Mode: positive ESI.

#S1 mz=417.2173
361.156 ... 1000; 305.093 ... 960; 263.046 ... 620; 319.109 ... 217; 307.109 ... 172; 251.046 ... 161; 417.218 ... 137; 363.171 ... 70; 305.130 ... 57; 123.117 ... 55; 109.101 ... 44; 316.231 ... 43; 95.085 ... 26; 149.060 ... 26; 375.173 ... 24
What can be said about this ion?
Precursor loses C4H8 to 361.156. Candidate ion formulas, none certain: C24H34O4P+ (98% of fragment height). Assuming C24H34O4P+: peaks explained: 363.171 C20H28O4P+, 361.156 C20H26O4P+, 319.109 C17H20O4P+, 307.109 C16H20O4P+, 305.130 C17H22O3P+, 305.093 C16H18O4P+, 263.046 C13H12O4P+, 251.046 C12H12O4P+, 123.117 C9H15+, 109.101 C8H13+. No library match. Retention 28.1 min.

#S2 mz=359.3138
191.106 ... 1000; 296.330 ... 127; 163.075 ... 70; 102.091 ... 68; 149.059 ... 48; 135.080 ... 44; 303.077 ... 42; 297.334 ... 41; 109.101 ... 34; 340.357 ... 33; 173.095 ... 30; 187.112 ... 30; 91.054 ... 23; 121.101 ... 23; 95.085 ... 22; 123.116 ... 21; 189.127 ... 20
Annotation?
Composition C21H43O4+; not identified further. A better scan would help confirm this. Retention 28.5 min.

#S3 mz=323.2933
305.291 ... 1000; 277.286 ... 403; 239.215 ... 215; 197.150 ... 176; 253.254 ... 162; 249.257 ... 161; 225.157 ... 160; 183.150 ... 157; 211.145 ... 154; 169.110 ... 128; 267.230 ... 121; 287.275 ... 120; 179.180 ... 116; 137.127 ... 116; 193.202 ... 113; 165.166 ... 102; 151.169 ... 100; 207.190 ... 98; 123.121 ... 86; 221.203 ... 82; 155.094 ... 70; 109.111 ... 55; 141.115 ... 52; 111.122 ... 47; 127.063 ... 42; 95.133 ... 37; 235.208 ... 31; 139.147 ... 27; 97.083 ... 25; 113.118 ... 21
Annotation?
Composition C21H39O2+; not identified further. A better scan would help confirm this. Some main peaks are unassigned, so the spectrum may be mixed. Retention 28.6 min.

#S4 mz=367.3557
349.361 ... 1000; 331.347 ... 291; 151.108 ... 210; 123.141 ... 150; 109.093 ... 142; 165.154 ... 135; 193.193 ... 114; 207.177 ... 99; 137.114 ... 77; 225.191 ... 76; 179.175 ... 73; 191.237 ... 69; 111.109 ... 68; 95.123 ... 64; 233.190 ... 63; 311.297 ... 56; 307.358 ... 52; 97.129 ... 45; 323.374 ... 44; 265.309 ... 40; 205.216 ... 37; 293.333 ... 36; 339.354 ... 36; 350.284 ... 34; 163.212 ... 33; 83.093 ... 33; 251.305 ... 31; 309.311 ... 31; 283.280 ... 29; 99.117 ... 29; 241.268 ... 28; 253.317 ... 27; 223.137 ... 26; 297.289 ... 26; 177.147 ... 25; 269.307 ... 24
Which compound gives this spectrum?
Tentative composition C24H47O2+. Some main peaks are unassigned, so the spectrum may be mixed. Retention 28.6 min.

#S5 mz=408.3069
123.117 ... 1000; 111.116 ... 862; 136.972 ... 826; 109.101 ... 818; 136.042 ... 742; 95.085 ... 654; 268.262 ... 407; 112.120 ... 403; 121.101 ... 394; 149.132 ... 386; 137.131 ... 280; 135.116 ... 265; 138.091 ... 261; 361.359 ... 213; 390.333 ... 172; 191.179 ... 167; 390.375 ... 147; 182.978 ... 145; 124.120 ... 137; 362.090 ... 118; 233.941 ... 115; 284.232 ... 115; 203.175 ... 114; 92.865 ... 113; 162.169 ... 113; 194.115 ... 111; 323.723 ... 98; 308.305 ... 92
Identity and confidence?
Small ions: 149.132 C11H17+, 138.091 C8H12NO+, 135.116 C10H15+, 123.117 C9H15+, 121.101 C9H13+, 111.116 C8H15+, 109.101 C8H13+, 95.085 C7H11+. No confident formula. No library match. Retention 28.7 min.

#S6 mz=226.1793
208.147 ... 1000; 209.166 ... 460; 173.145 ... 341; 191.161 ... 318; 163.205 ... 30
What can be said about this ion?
Composition C13H24NO2+; not identified further. A better scan would help confirm this. Some main peaks are unassigned, so the spectrum may be mixed. Retention 28.9 min.

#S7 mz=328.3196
328.321 ... 1000 = C20H42NO2+ precursor; 311.293 ... 725 = C20H39O2+ loss of NH3; 310.310 ... 342 = C20H40NO+ loss of H2O; 95.085 ... 83 = C7H11+; 298.309 ... 77 = C19H40NO+ loss of CH2O; 109.101 ... 66 = C8H13+; 267.267 ... 52 = C18H35O+ loss of C2H7NO; 156.174 ... 48 = C10H22N+; 212.237 ... 46 = C14H30N+; 97.101 ... 44 = C7H13+; 123.116 ... 39 = C9H15+; 111.117 ... 37 = C8H15+; 300.325 ... 27; 249.257 ... 17; 137.132 ... 16
Annotation?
Tentatively NAE 18:0, CCCCCCCCCCCCCCCCCC(=O)NCCO or a related isomer (C20H41NO2, [M+H]+). Likely class: Organonitrogen compounds. Retention 28.9 min.
Candidates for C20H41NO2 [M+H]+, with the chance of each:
- NAE 18:0, CCCCCCCCCCCCCCCCCC(=O)NCCO, p=0.70
- not listed, p=0.30

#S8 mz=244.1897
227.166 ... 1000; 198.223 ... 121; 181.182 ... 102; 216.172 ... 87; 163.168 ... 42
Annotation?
Tentative composition C13H26NO3+. Retention 28.9 min.

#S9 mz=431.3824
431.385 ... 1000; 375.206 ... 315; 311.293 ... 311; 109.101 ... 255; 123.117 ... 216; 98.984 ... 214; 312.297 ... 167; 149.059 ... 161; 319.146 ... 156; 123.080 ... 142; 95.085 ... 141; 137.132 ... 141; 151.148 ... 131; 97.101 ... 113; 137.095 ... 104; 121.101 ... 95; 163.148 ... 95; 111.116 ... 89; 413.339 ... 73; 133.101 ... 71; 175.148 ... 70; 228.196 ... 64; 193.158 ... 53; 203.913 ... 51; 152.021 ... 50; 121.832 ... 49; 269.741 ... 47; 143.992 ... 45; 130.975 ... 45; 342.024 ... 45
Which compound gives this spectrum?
Small ions: 163.148 C12H19+, 151.148 C11H19+, 137.132 C10H17+, 133.101 C10H13+, 123.117 C9H15+, 123.080 C8H11O+, 121.101 C9H13+, 111.116 C8H15+, 109.101 C8H13+, 97.101 C7H13+, 95.085 C7H11+. No confident formula. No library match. Retention 28.9 min.

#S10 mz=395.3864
109.101 ... 1000 = C8H13+; 123.117 ... 741 = C9H15+; 111.116 ... 583 = C8H15+; 151.148 ... 560 = C11H19+; 97.101 ... 515 = C7H13+; 137.132 ... 448 = C10H17+; 95.085 ... 397 = C7H11+; 191.179 ... 242 = C14H23+; 149.132 ... 238 = C11H17+; 165.163 ... 227 = C12H21+; 125.132 ... 227 = C9H17+; 99.091 ... 205; 140.143 ... 174; 127.112 ... 144 = C8H15O+; 193.195 ... 115 = C14H25+; 179.179 ... 93 = C13H23+; 135.117 ... 90 = C10H15+; 233.226 ... 89; 177.163 ... 87 = C13H21+; 163.148 ... 84 = C12H19+; 377.341 ... 74; 121.101 ... 67 = C9H13+; 235.242 ... 60 = C17H31+; 139.148 ... 51 = C10H19+; 339.246 ... 45; 205.195 ... 44 = C15H25+; 207.210 ... 44 = C15H27+; 359.365 ... 38; 167.142 ... 38; 153.163 ... 36; 107.085 ... 36; 155.154 ... 34; 219.210 ... 27; 349.346 ... 25; 125.096 ... 25; 141.127 ... 22
Annotation?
C26H51O2+; most likely C26H50O2 as [M+H]+. No structure assigned. Retention 29.0 min.

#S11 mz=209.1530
209.154 ... 1000 = C13H21O2+ precursor; 173.132 ... 178 = C13H17+ loss of 2 H2O; 95.085 ... 157 = C7H11+; 191.143 ... 147 = C13H19O+ loss of H2O; 149.132 ... 112 = C11H17+ loss of C2H4O2; 107.085 ... 73 = C8H11+; 163.148 ... 66 = C12H19+ loss of CH2O2; 100.112 ... 57; 149.023 ... 55; 182.190 ... 50; 109.101 ... 48 = C8H13+; 131.086 ... 47 = C10H11+ loss of C3H10O2; 93.069 ... 44 = C7H9+; 139.123 ... 43; 147.117 ... 38 = C11H15+ loss of C2H6O2; 121.101 ... 30 = C9H13+ loss of C4H8O2; 133.101 ... 23 = C10H13+ loss of C3H8O2; 97.064 ... 23 = C6H9O+; 135.081 ... 22 = C9H11O+ loss of C4H10O; 125.096 ... 21 = C8H13O+ loss of C5H8O; 149.096 ... 20 = C10H13O+ loss of C3H8O; 111.080 ... 19 = C7H11O+ loss of C6H10O; 153.091 ... 17 = C9H13O2+ loss of C4H8; 167.106 ... 17 = C10H15O2+ loss of C3H6; 166.122 ... 15; 145.101 ... 14 = C11H13+ loss of C2H8O2; 117.070 ... 13; 105.069 ... 12 = C8H9+; 153.138 ... 12; 121.065 ... 11 = C8H9O+ loss of C5H12O; 109.065 ... 11 = C7H9O+; 135.117 ... 10 = C10H15+ loss of C3H6O2; 163.112 ... 10 = C11H15O+ loss of C2H6O; 191.182 ... 9; 192.145 ... 9; 127.075 ... 9 = C7H11O2+ loss of C6H10
What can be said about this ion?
C13H21O2+; most likely C13H20O2 as [M+H]+. No structure assigned. Retention 29.0 min.

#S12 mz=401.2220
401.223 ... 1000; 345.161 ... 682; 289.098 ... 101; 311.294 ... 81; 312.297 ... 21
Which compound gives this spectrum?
Precursor loses C4H8 to 345.161. Candidate ion formulas, none certain: C24H34O3P+ (67% of fragment height). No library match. Retention 29.1 min.

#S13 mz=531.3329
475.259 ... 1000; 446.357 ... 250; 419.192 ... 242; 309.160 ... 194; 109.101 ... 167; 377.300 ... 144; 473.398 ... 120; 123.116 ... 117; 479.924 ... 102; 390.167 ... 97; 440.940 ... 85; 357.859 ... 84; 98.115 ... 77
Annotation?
Small ions: 123.116 C9H15+, 109.101 C8H13+. No confident formula. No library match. Retention 29.1 min.

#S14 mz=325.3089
325.305 ... 1000; 109.101 ... 334 = C8H13+; 307.299 ... 271 = C21H39O+ loss of H2O; 97.101 ... 256 = C7H13+; 123.117 ... 241 = C9H15+; 95.085 ... 235 = C7H11+; 111.117 ... 221 = C8H15+; 149.132 ... 210 = C11H17+; 137.133 ... 155 = C10H17+; 151.148 ... 148 = C11H19+; 121.101 ... 115 = C9H13+; 163.148 ... 112 = C12H19+; 289.289 ... 107 = C21H37+ loss of 2 H2O; 165.164 ... 104 = C12H21+; 125.132 ... 98 = C9H17+; 135.080 ... 98; 167.143 ... 86 = C11H19O+; 125.096 ... 84 = C8H13O+; 135.117 ... 77 = C10H15+; 191.180 ... 72; 139.112 ... 66 = C9H15O+; 177.163 ... 58 = C13H21+; 153.126 ... 57 = C10H17O+; 99.080 ... 53 = C6H11O+; 181.159 ... 51; 113.096 ... 47 = C7H13O+; 161.095 ... 43; 205.196 ... 42; 127.111 ... 42 = C8H15O+; 107.085 ... 41 = C8H11+; 115.075 ... 41 = C6H11O2+; 207.210 ... 39 = C15H27+; 249.258 ... 38; 179.180 ... 36; 129.090 ... 36 = C7H13O2+; 197.189 ... 36 = C13H25O+
Identity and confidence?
C21H41O2+; most likely C21H40O2 as [M+H]+. No structure assigned. Likely class: Fatty Acyls. Retention 29.1 min.

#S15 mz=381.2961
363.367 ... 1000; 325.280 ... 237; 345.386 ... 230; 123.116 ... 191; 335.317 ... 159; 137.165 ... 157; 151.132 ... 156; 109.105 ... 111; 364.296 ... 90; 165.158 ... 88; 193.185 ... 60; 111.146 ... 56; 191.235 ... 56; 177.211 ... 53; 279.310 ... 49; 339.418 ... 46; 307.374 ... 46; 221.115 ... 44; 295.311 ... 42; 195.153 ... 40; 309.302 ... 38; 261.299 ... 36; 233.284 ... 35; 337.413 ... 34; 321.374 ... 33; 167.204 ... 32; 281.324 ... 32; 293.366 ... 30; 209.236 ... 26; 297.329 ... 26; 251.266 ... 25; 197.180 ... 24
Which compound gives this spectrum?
Tentative composition C21H42NaO4+. A better scan would help confirm this. Retention 29.3 min.

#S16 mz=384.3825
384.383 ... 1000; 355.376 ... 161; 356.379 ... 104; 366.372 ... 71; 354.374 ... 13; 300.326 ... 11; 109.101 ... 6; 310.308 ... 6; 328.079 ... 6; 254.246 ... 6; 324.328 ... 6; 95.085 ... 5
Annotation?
Tentative composition C24H50NO2+. Retention 29.4 min.

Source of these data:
Organism or sample type: Homo sapiens
MS platform: LTQ Orbitrap Velos
Preparation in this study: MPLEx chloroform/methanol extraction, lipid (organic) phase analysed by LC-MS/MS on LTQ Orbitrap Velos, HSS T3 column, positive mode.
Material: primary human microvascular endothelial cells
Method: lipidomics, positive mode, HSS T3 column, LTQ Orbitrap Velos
Time: 0 h
Treatment: icMERS-CoV infection
Extract: MPLEx chloroform phase (lipids)
Project: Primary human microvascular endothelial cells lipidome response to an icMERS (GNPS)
Tags: omics, lipidomics, MERS-CoV
